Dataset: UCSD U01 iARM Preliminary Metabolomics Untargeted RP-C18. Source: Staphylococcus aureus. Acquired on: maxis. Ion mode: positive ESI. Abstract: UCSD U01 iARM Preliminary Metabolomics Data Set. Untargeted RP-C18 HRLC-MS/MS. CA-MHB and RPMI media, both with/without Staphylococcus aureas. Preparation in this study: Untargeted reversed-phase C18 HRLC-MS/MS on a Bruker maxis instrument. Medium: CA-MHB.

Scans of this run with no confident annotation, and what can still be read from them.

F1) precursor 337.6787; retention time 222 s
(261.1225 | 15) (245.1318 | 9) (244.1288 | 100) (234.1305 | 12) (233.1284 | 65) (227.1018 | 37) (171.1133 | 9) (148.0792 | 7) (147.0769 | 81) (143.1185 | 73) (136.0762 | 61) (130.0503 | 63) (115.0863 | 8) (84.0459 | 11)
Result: Low-mass fragments fit 115.0863 C5H11N2O+, 84.0459 C4H6NO+.

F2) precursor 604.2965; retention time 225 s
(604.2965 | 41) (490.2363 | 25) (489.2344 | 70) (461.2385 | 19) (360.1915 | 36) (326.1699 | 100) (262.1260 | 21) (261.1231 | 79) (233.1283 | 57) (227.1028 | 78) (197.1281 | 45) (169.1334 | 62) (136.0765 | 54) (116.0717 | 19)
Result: Likely beta-casochemotide-1, CC(C)C(NC(=O)C1CCCN1C(=O)C(N)Cc1ccc(O)cc1)C(=O)NC(CCC(=O)O)C(=O)N1CCCC1C(=O)O or a close isomer (C29H41N5O9, [M+H]+). Likely class: Polypeptides.
Structure candidates for C29H41N5O9 [M+H]+, most likely first: beta-casochemotide-1, CC(C)C(NC(=O)C1CCCN1C(=O)C(N)Cc1ccc(O)cc1)C(=O)NC(CCC(=O)O)C(=O)N1CCCC1C(=O)O (0.73) | none of these (0.27)
Peak formulas, by exact mass: 116.0717 = C5H10NO2+ | 136.0765 = C8H10NO+ | 169.1334 = C9H17N2O+ | 197.1281 = C10H17N2O2+ | 227.1028 = C10H15N2O4+ | 233.1283 = C13H17N2O2+ | 461.2385 = C23H33N4O6+ | 489.2344 = C24H33N4O7+ | 604.2965 = C29H42N5O9+ precursor

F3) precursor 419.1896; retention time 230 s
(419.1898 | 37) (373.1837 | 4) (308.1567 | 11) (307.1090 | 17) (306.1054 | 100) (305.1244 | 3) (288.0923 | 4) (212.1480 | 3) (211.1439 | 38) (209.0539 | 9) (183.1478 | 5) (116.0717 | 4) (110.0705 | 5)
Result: C18H28N4NaO6+; most likely C18H28N4O6 as [M+Na]+. No structure assigned.
Structure candidates for C18H28N4O6 [M+Na]+, most likely first: CCC(C)C(NC(=O)C1CCCN1C(=O)CNC(=O)C1CCC(=O)N1)C(=O)O (in silico) (0.15) | CC(C)CC(NC(=O)C1CCCN1C(=O)CNC(=O)C1CCC(=O)N1)C(=O)O (in silico) (0.05) | none of these (0.80)
Peak formulas, by exact mass: 116.0717 = C5H10NO2+ | 306.1054 = C12H17N3NaO5+ | 308.1567 = C13H23N3NaO4+ | 373.1837 = C17H26N4NaO4+ (CH2O2 lost) | 419.1898 = C18H28N4NaO6+ precursor

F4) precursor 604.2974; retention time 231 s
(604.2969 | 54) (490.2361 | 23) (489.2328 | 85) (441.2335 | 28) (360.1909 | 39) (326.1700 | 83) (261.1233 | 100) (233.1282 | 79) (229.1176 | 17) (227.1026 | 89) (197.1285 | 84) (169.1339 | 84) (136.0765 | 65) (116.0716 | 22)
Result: Likely beta-casochemotide-1, CC(C)C(NC(=O)C1CCCN1C(=O)C(N)Cc1ccc(O)cc1)C(=O)NC(CCC(=O)O)C(=O)N1CCCC1C(=O)O or a close isomer (C29H41N5O9, [M+H]+). Likely class: Polypeptides.
Structure candidates for C29H41N5O9 [M+H]+, most likely first: beta-casochemotide-1, CC(C)C(NC(=O)C1CCCN1C(=O)C(N)Cc1ccc(O)cc1)C(=O)NC(CCC(=O)O)C(=O)N1CCCC1C(=O)O (0.74) | none of these (0.26)
Peak formulas, by exact mass: 116.0716 = C5H10NO2+ | 136.0765 = C8H10NO+ | 169.1339 = C9H17N2O+ | 197.1285 = C10H17N2O2+ | 227.1026 = C10H15N2O4+ | 233.1282 = C13H17N2O2+ | 489.2328 = C24H33N4O7+ | 604.2969 = C29H42N5O9+ precursor

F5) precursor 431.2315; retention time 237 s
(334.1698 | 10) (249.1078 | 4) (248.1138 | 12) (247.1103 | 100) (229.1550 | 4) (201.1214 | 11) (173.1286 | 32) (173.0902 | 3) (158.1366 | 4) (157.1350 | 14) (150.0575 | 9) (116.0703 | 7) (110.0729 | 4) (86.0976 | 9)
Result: Tentatively CSCCC(NC(=O)C1CCCN1C(=O)C(CC(C)C)NC(=O)C(C)N)C(=O)O or a related isomer (C19H34N4O5S, [M+H]+). Likely class: Polypeptides.
Structure candidates for C19H34N4O5S [M+H]+, most likely first: CCC(C)C(NC(=O)C(C)N)C(=O)N1CCCC1C(=O)NC(CCSC)C(=O)O (0.30) | CSCCC(NC(=O)C1CCCN1C(=O)C(CC(C)C)NC(=O)C(C)N)C(=O)O (0.16) | none of these (0.54)
Peak formulas, by exact mass: 86.0976 = C5H12N+ | 116.0703 = C5H10NO2+ | 157.1350 = C8H17N2O+ | 173.1286 = C8H17N2O2+ | 247.1103 = C10H19N2O3S+ | 334.1698 = C15H28NO5S+ (C4H7N3 lost)

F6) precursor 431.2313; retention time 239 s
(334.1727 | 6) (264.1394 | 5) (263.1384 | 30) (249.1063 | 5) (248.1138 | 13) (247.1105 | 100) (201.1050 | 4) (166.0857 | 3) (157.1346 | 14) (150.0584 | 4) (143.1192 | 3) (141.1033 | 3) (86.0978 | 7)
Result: Tentatively CSCCC(NC(=O)C1CCCN1C(=O)C(CC(C)C)NC(=O)C(C)N)C(=O)O or a related isomer (C19H34N4O5S, [M+H]+). Likely class: Polypeptides.
Structure candidates for C19H34N4O5S [M+H]+, most likely first: CCC(C)C(NC(=O)C(C)N)C(=O)N1CCCC1C(=O)NC(CCSC)C(=O)O (0.30) | CSCCC(NC(=O)C1CCCN1C(=O)C(CC(C)C)NC(=O)C(C)N)C(=O)O (0.16) | none of these (0.54)
Peak formulas, by exact mass: 86.0978 = C5H12N+ | 150.0584 = C5H12NO2S+ | 157.1346 = C8H17N2O+ | 247.1105 = C10H19N2O3S+

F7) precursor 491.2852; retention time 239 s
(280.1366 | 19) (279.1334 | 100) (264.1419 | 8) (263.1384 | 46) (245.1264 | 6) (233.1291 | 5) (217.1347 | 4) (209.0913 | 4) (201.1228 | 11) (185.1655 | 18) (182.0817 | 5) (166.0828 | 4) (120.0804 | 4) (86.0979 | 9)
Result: Best ion formula, uncertain: C25H39N4O6+.
Peak formulas, by exact mass: 86.0979 = C5H12N+ | 166.0828 = C4H12N3O4+ | 182.0817 = C9H12NO3+ | 185.1655 = C10H21N2O+ | 201.1228 = C9H17N2O3+ | 209.0913 = C10H13N2O3+ | 217.1347 = C13H17N2O+ | 233.1291 = C13H17N2O2+ | 245.1264 = C9H17N4O4+

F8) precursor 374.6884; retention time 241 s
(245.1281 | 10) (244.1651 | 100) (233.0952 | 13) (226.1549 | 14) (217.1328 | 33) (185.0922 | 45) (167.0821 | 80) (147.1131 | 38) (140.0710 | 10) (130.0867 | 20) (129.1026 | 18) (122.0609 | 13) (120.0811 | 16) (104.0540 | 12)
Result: No annotation.

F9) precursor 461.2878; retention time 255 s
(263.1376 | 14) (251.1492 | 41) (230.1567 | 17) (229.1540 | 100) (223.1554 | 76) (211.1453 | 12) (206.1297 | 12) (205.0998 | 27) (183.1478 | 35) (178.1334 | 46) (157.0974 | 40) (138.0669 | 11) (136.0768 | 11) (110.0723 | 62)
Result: Not annotated.

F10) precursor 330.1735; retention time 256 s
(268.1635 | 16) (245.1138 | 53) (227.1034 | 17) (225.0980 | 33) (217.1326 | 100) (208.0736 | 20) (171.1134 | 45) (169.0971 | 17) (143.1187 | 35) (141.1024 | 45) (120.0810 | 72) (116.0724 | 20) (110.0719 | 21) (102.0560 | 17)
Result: Low-mass fragments fit 116.0724 C5H10NO2+, 102.0560 C4H8NO2+.

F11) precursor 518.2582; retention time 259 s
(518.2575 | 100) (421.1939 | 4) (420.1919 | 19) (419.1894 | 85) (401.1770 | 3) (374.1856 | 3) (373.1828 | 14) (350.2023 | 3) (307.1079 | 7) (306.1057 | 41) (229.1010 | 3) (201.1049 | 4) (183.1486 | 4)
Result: C23H37N5NaO7+; most likely C23H37N5O7 as [M+Na]+. No structure assigned.
Peak formulas, by exact mass: 201.1049 = C12H13N2O+ | 518.2575 = C23H37N5NaO7+ precursor

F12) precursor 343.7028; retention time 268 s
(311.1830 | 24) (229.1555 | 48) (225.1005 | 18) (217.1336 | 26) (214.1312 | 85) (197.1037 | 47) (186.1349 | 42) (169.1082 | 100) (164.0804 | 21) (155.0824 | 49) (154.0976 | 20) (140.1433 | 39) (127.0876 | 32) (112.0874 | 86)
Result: Low-mass fragments fit 140.1433 C9H18N+.

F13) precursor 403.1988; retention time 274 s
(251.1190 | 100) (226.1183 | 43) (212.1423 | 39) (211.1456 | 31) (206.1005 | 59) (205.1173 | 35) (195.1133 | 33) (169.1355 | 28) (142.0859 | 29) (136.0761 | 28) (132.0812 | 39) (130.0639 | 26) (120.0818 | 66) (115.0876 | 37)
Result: Low-mass fragments fit 120.0818 C8H10N+, 115.0876 C5H11N2O+. Commonly read as 120.0818 (phenylalanine immonium), though other structures fit.

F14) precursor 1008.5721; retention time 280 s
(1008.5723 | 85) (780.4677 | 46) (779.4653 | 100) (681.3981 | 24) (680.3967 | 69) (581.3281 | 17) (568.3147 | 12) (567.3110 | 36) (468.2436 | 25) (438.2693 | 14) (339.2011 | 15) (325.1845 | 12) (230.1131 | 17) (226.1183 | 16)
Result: Tentatively CCC(C)C(NC(=O)C(CCC(=O)O)NC(=O)C(CC(C)C)NC(=O)C(CCC(N)=O)NC(=O)C1CCCN1C(=O)C(N)C(C)C)C(=O)NC(C(=O)N1CCCC1C(=O)NC(CC(N)=O)C(=O)O)C(C)C or a related isomer (C46H77N11O14, [M+H]+).
Structure candidates for C46H77N11O14 [M+H]+, most likely first: CCC(C)C(NC(=O)C(CCC(=O)O)NC(=O)C(CC(C)C)NC(=O)C(CCC(N)=O)NC(=O)C1CCCN1C(=O)C(N)C(C)C)C(=O)NC(C(=O)N1CCCC1C(=O)NC(CC(N)=O)C(=O)O)C(C)C (0.64) | none of these (0.36)

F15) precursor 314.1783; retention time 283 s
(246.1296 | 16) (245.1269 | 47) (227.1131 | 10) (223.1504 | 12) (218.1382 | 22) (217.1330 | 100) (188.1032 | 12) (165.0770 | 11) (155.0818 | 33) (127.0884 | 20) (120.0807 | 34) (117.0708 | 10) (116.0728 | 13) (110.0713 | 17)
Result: Low-mass fragments fit 117.0708 C9H9+, 116.0728 C5H10NO2+.

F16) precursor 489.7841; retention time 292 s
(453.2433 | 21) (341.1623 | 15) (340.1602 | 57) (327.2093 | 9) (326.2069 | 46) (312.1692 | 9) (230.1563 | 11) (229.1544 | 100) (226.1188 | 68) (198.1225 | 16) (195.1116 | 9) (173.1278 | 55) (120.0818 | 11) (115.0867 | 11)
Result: Low-mass fragments fit 115.0867 C5H11N2O+.

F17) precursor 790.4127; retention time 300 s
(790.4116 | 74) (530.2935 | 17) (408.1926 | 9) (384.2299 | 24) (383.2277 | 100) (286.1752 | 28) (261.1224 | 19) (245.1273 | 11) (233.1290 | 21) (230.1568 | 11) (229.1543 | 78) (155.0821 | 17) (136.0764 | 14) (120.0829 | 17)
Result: Likely CCC(C)C(NC(=O)C1CCCN1C(=O)CNC(=O)C1CCCN1C(=O)C(Cc1ccccc1)NC(=O)C1CCCN1C(=O)C(N)Cc1ccc(O)cc1)C(=O)O or a close isomer (C41H55N7O9, [M+H]+).
Structure candidates for C41H55N7O9 [M+H]+, most likely first: CCC(C)C(NC(=O)C1CCCN1C(=O)CNC(=O)C1CCCN1C(=O)C(Cc1ccccc1)NC(=O)C1CCCN1C(=O)C(N)Cc1ccc(O)cc1)C(=O)O (0.72) | none of these (0.28)
Peak formulas, by exact mass: 120.0829 = C8H10N+ | 136.0764 = C8H10NO+ | 155.0821 = C7H11N2O2+ | 229.1543 = C11H21N2O3+ | 233.1290 = C13H17N2O2+ | 790.4116 = C41H56N7O9+ precursor

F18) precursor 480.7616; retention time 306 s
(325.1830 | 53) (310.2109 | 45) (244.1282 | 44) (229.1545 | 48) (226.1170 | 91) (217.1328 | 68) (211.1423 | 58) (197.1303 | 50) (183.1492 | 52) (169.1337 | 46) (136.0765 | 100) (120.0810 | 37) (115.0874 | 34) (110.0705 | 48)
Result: Low-mass fragments fit 115.0874 C5H11N2O+.

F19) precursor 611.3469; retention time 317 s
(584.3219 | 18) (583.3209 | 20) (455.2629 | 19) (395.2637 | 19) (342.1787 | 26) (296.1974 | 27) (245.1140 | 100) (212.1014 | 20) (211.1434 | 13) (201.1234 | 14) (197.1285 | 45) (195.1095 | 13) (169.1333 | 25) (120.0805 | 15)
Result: Mass differences fit C2H4 to 583.3209.

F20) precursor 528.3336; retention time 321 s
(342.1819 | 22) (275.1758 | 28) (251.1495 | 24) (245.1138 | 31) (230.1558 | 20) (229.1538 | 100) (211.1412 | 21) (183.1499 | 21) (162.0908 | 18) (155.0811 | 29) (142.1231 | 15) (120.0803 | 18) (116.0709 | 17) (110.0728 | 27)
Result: Low-mass fragments fit 116.0709 C5H10NO2+.

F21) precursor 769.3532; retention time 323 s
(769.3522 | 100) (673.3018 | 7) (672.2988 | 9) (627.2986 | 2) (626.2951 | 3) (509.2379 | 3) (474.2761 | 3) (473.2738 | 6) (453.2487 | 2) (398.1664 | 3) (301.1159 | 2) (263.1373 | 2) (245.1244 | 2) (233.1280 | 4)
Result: C39H50N6NaO9+; most likely C39H50N6O9 as [M+Na]+. No structure assigned. Likely class: Polypeptides. This ion alone may not settle the call.

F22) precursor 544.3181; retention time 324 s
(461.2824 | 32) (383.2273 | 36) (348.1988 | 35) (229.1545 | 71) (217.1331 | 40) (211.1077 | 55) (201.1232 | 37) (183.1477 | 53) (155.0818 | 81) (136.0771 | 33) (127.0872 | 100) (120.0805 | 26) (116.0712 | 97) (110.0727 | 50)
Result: Low-mass fragments fit 116.0712 C5H10NO2+.

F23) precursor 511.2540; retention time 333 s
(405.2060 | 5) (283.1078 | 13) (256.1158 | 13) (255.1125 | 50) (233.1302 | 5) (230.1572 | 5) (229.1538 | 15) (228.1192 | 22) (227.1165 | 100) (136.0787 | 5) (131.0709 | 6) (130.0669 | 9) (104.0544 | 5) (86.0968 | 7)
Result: C27H35N4O6+; most likely C27H34N4O6 as [M+H]+. No structure assigned. A better scan would help confirm this.
Peak formulas, by exact mass: 86.0968 = C5H12N+ | 130.0669 = C9H8N+ | 131.0709 = C6H11O3+ | 229.1538 = C11H21N2O3+ | 233.1302 = C13H17N2O2+

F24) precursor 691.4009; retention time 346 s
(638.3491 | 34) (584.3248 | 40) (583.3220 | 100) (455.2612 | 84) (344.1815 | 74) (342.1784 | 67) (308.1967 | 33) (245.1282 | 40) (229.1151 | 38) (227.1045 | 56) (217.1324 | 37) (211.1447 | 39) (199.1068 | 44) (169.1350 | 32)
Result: No annotation.

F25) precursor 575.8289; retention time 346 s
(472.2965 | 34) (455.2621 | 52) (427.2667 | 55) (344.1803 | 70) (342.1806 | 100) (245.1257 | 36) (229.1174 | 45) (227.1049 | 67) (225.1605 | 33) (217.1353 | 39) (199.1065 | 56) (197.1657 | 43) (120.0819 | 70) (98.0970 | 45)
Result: Low-mass fragments fit 98.0970 C6H12N+.

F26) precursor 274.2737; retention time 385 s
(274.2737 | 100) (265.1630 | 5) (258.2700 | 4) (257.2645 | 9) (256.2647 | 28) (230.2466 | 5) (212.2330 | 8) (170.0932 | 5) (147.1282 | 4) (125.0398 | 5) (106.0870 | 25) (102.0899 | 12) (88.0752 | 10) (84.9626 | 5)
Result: Best ion formula, uncertain: C16H36NO2+.

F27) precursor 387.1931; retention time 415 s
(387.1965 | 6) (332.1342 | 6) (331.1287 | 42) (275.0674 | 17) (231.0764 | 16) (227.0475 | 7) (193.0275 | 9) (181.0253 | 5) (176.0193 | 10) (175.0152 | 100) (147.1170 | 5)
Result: Best ion formula, uncertain: C19H32O6P+.
Structure candidates for C19H31O6P [M+H]+, most likely first: CC(C)(C)c1ccc(OP2(=O)OCC(CO)(CO)CO2)c(C(C)(C)C)c1 (in silico) (0.18) | none of these (0.82)
Peak formulas, by exact mass: 147.1170 = C11H15+ | 175.0152 = C6H8O4P+ | 181.0253 = C5H10O5P+ | 227.0475 = C10H12O4P+ | 231.0764 = C10H16O4P+ | 275.0674 = C11H16O6P+ | 331.1287 = C15H24O6P+ (C4H8 lost) | 387.1965 = C19H32O6P+ precursor

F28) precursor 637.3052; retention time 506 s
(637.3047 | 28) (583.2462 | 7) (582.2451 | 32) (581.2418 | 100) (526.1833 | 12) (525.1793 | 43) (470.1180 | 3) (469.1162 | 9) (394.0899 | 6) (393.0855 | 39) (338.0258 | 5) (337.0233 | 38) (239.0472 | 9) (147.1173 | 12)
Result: Best ion formula, uncertain: C33H51O8P2+.
Peak formulas, by exact mass: 147.1173 = C11H15+ | 393.0855 = C15H23O8P2+ | 469.1162 = C21H27O8P2+ | 525.1793 = C25H35O8P2+ | 581.2418 = C29H43O8P2+ (C4H8 lost) | 637.3047 = C33H51O8P2+ precursor

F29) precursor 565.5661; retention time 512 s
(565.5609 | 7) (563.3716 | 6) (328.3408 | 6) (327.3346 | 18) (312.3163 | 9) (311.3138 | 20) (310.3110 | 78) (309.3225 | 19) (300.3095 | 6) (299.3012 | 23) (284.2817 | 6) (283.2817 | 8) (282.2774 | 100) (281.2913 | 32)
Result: Likely N-[2-(hexadecanoylamino)ethyl]octadecanamide, CCCCCCCCCCCCCCCCCC(=O)NCCNC(=O)CCCCCCCCCCCCCCC or a close isomer (C36H72N2O2, [M+H]+). Likely class: Fatty Acyls. A better scan would help confirm this.
Structure candidates for C36H72N2O2 [M+H]+, most likely first: N-[2-(hexadecanoylamino)ethyl]octadecanamide, CCCCCCCCCCCCCCCCCC(=O)NCCNC(=O)CCCCCCCCCCCCCCC (0.72) | none of these (0.28)
Peak formulas, by exact mass: 282.2774 = C18H36NO+ | 310.3110 = C20H40NO+ | 327.3346 = C20H43N2O+
